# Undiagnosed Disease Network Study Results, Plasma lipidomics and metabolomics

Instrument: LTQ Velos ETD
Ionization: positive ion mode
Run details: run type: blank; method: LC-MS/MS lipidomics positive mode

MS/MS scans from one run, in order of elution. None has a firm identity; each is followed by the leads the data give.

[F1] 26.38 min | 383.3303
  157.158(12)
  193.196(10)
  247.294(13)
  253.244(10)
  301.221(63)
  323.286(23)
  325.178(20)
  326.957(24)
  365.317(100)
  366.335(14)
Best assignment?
Best ion formula, uncertain: C27H43O+.

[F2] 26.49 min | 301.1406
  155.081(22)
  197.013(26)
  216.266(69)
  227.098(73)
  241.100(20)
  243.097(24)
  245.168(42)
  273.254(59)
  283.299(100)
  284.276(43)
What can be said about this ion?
Best ion formula, uncertain: C16H22NaO4+. A better scan would help confirm this. Much of the strong signal is not assigned to this ion.

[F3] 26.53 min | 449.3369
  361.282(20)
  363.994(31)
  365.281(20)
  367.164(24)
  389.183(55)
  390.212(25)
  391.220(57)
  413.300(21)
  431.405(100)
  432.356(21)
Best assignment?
Best ion formula, uncertain: C26H45N2O4+. A better scan would help confirm this. Much of the strong signal is not assigned to this ion.
